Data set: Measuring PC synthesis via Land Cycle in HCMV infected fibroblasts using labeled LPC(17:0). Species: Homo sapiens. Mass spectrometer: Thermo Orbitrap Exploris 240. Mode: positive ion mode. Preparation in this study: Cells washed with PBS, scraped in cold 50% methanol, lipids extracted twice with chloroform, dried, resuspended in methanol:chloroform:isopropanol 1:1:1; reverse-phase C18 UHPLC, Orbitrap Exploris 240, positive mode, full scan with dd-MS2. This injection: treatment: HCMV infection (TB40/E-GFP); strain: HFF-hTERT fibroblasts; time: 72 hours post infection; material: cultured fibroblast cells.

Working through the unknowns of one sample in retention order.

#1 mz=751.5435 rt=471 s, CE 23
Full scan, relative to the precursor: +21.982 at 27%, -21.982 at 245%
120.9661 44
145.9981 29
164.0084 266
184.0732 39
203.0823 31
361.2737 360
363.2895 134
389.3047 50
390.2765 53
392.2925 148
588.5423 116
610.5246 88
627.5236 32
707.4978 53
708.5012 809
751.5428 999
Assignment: Tentative composition C41H78NNaO7P+. What was isolated is the M+1 isotope of that ion.

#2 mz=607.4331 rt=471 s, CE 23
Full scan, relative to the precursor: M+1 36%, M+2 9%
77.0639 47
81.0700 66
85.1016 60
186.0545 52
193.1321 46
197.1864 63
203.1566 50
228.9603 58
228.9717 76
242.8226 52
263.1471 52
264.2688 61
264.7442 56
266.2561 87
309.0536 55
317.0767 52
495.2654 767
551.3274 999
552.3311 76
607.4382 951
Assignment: Tentative composition C34H64KO6+. Another ion of the same compound would help confirm this.

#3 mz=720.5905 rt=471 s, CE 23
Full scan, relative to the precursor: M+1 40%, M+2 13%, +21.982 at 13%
184.0732 999 C5H15NO4P+
185.0770 52
720.5884 222 precursor
Assignment: Tentative composition C40H83NO7P+. Likely class: Glycerophospholipids. Estimated probability 0.89.

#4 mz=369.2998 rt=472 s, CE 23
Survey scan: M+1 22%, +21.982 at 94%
57.0698 125 C4H9+
67.0542 12 C5H7+
71.0855 9
81.0699 69 C6H9+
99.0804 40 C6H11O+
109.1011 32 C8H13+
127.1116 254 C8H15O+
155.1430 15 C10H19O+
225.1848 14 C14H25O2+
369.2995 999 precursor
Assignment: Tentative composition C22H41O4+.

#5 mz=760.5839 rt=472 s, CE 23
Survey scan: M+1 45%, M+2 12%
184.0731 999 C5H15NO4P+
760.5833 224 precursor
Assignment: Likely formula C42H82NO8P ([M+H]+, ion C42H83NO8P+). This scan alone may not settle the call. Estimated probability 0.91.

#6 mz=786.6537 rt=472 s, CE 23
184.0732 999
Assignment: Likely the lipid SM 40:2;O2 (C45H89N2O6P, [M+H]+). What was isolated is the M+1 isotope of that ion. Estimated probability 0.87. The spectrum may be mixed.

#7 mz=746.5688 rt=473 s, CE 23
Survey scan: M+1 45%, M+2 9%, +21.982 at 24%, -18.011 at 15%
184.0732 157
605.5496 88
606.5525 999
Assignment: The ion is C41H81NO8P+.

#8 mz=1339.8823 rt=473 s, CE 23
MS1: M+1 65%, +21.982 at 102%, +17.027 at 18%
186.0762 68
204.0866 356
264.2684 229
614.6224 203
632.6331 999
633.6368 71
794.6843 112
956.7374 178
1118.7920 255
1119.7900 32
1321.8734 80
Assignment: The ion is C68H127N2O23+. Much of the strong signal is not assigned to this ion.

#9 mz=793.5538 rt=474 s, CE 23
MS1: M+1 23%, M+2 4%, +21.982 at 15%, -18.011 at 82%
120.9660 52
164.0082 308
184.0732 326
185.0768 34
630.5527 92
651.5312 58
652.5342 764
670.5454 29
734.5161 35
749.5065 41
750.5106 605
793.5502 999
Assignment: Tentative composition C43H80NNaO8P+. What was isolated is the M+1 isotope of that ion.

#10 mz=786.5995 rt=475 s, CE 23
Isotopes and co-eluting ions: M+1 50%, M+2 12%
184.0731 999 C5H15NO4P+
786.5989 215 precursor
Assignment: The ion is C44H85NO8P+. Likely class: Glycerophospholipids. This scan alone may not settle the call. Estimated probability 0.98.

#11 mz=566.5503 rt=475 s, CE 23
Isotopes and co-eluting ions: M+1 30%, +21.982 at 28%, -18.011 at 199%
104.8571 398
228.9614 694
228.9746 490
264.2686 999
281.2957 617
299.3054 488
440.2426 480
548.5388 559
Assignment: Tentatively the lipid Cer 36:1;O2 (C36H71NO3, [M+H]+).

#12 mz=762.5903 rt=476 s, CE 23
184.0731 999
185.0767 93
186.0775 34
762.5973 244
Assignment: Likely the lipid PC 34:1 (C42H82NO8P, [M+H]+). What was isolated is the M+2 isotope of that ion. Estimated probability 0.84. The spectrum may be mixed.

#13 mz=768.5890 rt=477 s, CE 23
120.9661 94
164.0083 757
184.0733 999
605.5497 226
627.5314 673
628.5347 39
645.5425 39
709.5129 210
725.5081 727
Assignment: The ion is C44H83NO7P+. This scan alone may not settle the call. The spectrum may be mixed.

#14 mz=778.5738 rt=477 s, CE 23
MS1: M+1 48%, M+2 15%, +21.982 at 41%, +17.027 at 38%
361.2732 130 C23H37O3+
387.2888 999 C25H39O3+
389.3047 51 C25H41O3+
392.2919 235 C20H43NO4P+
415.3199 75 C27H43O3+
418.3074 41 C22H45NO4P+
637.5535 67
Assignment: Tentatively the lipid PE O-40:6 (C45H80NO7P, [M+H]+). Estimated probability 0.54.

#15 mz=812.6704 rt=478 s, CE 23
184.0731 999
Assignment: Likely the lipid SM 42:3;O2 (C47H91N2O6P, [M+H]+). What was isolated is the M+1 isotope of that ion. Estimated probability 0.87. The spectrum may be mixed.

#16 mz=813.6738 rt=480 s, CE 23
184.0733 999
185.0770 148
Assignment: Likely the lipid SM 42:3;O2 (C47H91N2O6P, [M+H]+). What was isolated is the M+2 isotope of that ion. Estimated probability 0.86. The spectrum may be mixed.
